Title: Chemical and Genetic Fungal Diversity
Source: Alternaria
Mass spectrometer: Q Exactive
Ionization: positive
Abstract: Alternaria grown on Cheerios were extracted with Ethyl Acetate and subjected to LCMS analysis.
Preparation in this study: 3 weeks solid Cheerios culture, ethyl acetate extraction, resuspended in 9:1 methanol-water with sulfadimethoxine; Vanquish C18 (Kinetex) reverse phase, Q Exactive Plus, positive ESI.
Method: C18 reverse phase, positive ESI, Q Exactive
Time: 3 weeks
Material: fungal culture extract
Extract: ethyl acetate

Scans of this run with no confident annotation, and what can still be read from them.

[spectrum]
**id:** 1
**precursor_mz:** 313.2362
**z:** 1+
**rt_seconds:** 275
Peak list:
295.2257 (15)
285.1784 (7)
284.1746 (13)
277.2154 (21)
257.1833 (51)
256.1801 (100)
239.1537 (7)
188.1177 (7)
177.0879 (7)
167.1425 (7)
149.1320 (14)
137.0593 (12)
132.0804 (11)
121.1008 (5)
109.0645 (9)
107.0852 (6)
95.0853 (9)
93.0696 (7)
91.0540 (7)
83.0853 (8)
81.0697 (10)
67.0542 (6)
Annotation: Composition C18H33O4+; not identified further. A better scan would help confirm this.

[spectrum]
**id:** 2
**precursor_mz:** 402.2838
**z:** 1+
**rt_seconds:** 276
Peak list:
402.2812 (27) precursor
385.1971 (18)
362.0681 (83)
344.0575 (100)
343.2656 (8)
342.2625 (56) C19H36NO4+
338.9962 (6)
333.0806 (6)
324.2522 (36) C19H34NO3+
302.0471 (15)
298.0721 (11)
296.2574 (44) C18H34NO2+
280.2629 (10) C18H34NO+
279.2528 (7)
278.2470 (66) C18H32NO+
270.0750 (10)
244.1382 (6)
239.1998 (7) C15H27O2+
120.0805 (7)
109.1010 (6) C8H13+
95.0852 (6) C7H11+
88.0391 (20)
Annotation: Ion formula probably C21H40NO6+. This ion alone may not settle the call. Estimated probability 0.72.

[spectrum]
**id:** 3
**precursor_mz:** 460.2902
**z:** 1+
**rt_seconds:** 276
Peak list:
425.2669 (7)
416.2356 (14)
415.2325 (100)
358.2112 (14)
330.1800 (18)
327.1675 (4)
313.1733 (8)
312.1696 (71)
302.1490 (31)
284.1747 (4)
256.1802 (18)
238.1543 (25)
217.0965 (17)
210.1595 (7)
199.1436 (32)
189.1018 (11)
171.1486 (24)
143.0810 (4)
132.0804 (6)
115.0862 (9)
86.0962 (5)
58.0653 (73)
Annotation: Precursor loses C2H7N to 415.2325. Small ions: 171.1486 C9H19N2O+, 132.0804 C9H10N+, 115.0862 C5H11N2O+, 86.0962 C5H12N+, 58.0653 C3H8N+. Candidate ion formulas, none certain: C24H38N5O4+, score 0.27.

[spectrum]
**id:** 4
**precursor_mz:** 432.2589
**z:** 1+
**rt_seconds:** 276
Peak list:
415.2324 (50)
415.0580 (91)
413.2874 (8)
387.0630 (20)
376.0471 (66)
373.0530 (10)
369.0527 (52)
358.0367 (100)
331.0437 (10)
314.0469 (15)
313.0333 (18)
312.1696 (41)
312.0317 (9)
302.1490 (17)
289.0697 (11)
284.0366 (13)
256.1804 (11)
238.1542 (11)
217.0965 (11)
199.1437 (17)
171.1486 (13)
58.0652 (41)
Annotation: Ion formula probably C22H34N5O4+. A better scan would help confirm this. Much of the strong signal is not assigned to this ion.

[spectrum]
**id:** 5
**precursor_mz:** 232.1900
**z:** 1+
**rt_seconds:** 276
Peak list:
205.0853 (63)
149.1321 (25) C11H17+
128.1066 (17) C7H14NO+
121.1008 (18)
114.0911 (23) C6H12NO+
111.0801 (23) C7H11O+
109.1009 (17) C8H13+
107.0852 (26) C8H11+
100.0754 (28) C5H10NO+
97.1009 (17) C7H13+
97.0645 (29) C6H9O+
95.0853 (40) C7H11+
93.0697 (30) C7H9+
86.0598 (26) C4H8NO+
83.0853 (99) C6H11+
81.0697 (43) C6H9+
72.0442 (48) C3H6NO+
71.0854 (13) C5H11+
69.0698 (100) C5H9+
67.0542 (26) C5H7+
57.0700 (31) C4H9+
55.0544 (37) C4H7+
Annotation: Ion C12H26NO3+, likely [M+H]+ of C12H25NO3; structure open. Estimated probability 0.80.

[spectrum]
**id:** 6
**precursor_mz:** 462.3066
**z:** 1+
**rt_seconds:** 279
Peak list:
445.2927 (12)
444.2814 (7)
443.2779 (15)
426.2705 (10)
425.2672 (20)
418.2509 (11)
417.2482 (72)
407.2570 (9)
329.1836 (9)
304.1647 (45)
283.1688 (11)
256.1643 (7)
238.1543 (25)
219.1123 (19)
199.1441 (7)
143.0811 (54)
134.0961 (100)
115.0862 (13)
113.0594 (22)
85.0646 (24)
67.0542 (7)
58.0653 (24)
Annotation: Precursor loses C2H7N to 417.2482. Small ions: 143.0811 C6H11N2O2+, 134.0961 C9H12N+, 115.0862 C5H11N2O+, 113.0594 C6H9O2+, 85.0646 C5H9O+, 67.0542 C5H7+, 58.0653 C3H8N+.

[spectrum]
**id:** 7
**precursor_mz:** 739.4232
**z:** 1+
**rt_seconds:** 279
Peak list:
721.4126 (10) C39H61O12+
579.3148 (6) C31H47O10+
271.2048 (19) C19H27O+
254.1978 (8)
253.1943 (61) C19H25+
159.1164 (7) C12H15+
157.1007 (20) C12H13+
147.1163 (11) C11H15+
147.0647 (15) C6H11O4+
133.1008 (6) C10H13+
129.0542 (43) C6H9O3+
127.0386 (7) C6H7O3+
121.1008 (7)
113.0594 (8) C6H9O2+
111.0437 (7) C6H7O2+
109.1009 (8) C8H13+
85.0645 (9) C5H9O+
85.0282 (100) C4H5O2+
83.0489 (7) C5H7O+
71.0490 (45) C4H7O+
69.0334 (6) C4H5O+
57.0336 (7) C3H5O+
Annotation: [M+H]+ of C39H62O13; a weak lead is CC1OC(OC2C(OC3CCC4(C)C(=CCC5C4CCC4(C)C5CC5OC6(CCC(CO)CO6)C(C)C54)C3)OC(CO)C(O)C2O)C(O)C(O)C1O or something close to it. Class: Steroids and steroid derivatives. Estimated probability 0.52.

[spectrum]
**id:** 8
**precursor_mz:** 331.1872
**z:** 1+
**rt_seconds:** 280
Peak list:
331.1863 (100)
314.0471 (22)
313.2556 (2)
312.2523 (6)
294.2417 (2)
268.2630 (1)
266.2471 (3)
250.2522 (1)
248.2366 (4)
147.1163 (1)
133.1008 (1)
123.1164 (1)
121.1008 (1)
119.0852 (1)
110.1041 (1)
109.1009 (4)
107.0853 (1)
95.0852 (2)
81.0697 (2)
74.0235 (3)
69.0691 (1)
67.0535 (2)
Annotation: Ion formula probably C18H28NaO4+. A better scan would help confirm this.

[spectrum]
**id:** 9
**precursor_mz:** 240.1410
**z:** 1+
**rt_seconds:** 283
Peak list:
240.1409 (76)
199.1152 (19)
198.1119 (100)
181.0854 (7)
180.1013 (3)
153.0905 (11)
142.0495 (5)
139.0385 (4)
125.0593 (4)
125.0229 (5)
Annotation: Ion formula probably C12H19N2O3+. What was isolated is the M+1 isotope of that ion. Estimated probability 0.75.

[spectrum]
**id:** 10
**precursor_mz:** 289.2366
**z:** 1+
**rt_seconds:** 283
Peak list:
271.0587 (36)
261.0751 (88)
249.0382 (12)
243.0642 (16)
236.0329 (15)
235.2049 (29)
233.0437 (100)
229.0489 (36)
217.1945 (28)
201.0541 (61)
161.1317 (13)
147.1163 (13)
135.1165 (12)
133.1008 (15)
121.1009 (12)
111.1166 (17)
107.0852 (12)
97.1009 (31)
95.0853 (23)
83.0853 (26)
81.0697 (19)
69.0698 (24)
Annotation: Ion formula probably C16H33O4+.

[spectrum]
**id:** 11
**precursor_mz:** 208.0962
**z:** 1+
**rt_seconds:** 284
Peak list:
208.0961 (100) precursor
191.0698 (33) C11H11O3+
180.1013 (18) C10H14NO2+
176.0701 (53) C10H10NO2+
167.0123 (13)
162.0903 (9) C10H12NO+
159.0437 (9) C10H7O2+
158.0596 (12) C10H8NO+
151.0385 (9) C8H7O3+
148.0751 (24) C9H10NO+
148.0388 (38) C8H6NO2+
143.9964 (48)
133.0644 (8) C9H9O+
125.9858 (17)
122.0597 (10) C7H8NO+
120.9805 (11)
120.0805 (31) C8H10N+
108.0441 (31) C6H6NO+
102.9700 (22)
101.0595 (20) C5H9O2+
84.9594 (88)
55.0544 (9) C4H7+
Annotation: Ion formula probably C11H14NO3+. Estimated probability 0.77.

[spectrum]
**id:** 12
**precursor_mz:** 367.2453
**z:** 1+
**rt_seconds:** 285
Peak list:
367.2448 (100) precursor
325.2013 (11)
324.1986 (51)
306.1880 (9)
288.1777 (11)
275.1997 (20) C18H27O2+
257.1892 (8) C18H25O+
179.1061 (10) C11H15O2+
177.1269 (9) C12H17O+
161.0955 (8) C11H13O+
159.1163 (9) C12H15+
157.1048 (10)
156.1015 (12)
149.0957 (11) C10H13O+
141.0906 (15) C8H13O2+
133.1008 (16) C10H13+
127.1115 (8) C8H15O+
121.1007 (9)
107.0851 (8) C8H11+
99.0802 (17) C6H11O+
93.0696 (7) C7H9+
71.0854 (16) C5H11+
Annotation: Composition C21H35O5+; not identified further. Estimated probability 1.00.

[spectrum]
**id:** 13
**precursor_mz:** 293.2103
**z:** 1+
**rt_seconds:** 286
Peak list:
293.2124 (41) precursor
275.2000 (28) C18H27O2+
275.0907 (34)
258.0836 (14)
257.0801 (100)
229.0853 (25)
163.1112 (14) C11H15O+
151.1113 (12) C10H15O+
149.0957 (9) C10H13O+
145.1008 (9) C11H13+
121.1008 (11)
119.0853 (9) C9H11+
111.0801 (21) C7H11O+
107.0852 (9) C8H11+
95.0853 (16) C7H11+
95.0489 (11) C6H7O+
93.0697 (12) C7H9+
83.0853 (15) C6H11+
81.0697 (15) C6H9+
69.0698 (9) C5H9+
67.0542 (12) C5H7+
55.0544 (11) C4H7+
Annotation: Composition C18H29O3+; not identified further. Estimated probability 0.98.

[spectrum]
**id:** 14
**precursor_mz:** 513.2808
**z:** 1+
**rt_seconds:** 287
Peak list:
513.2811 (100) precursor
388.2169 (4)
387.2129 (38) C21H32NaO5+
317.1338 (3)
164.1064 (4)
Annotation: Ion C28H42NaO7+, likely [M+Na]+ of C28H42O7; structure open. Estimated probability 0.78.

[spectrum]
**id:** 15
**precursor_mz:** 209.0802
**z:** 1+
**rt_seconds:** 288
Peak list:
209.0802 (82) precursor
192.0735 (6)
191.0697 (100) C11H11O3+
181.0854 (18) C10H13O3+
176.0701 (10)
168.0647 (6)
167.0697 (7) C9H11O3+
163.0748 (28) C10H11O2+
159.0436 (4) C10H7O2+
154.0494 (44)
151.0384 (7) C8H7O3+
148.0753 (5)
148.0389 (9)
143.9964 (8)
131.0488 (5) C9H7O+
120.0804 (7)
112.0389 (9)
102.9700 (4)
95.0853 (5) C7H11+
93.0697 (4) C7H9+
84.9594 (18)
81.0697 (6) C6H9+
Annotation: Ion C11H13O4+, likely [M+H]+ of C11H12O4; structure open. Estimated probability 0.83.
Chance of each structure for C11H12O4 [M+H]+: 6-Methoxymellein, COc1cc(O)c2c(c1)CC(C)OC2=O: 6%; Monaschromone, Cc1c(O)cc2c(c1O)C(=O)OC(C)C2: 4%; 2,4-dihydroxy-3-methyl-6-(2-oxopropyl)benzaldehyde, CC(=O)Cc1cc(O)c(C)c(O)c1C=O: 3%; other: 87%
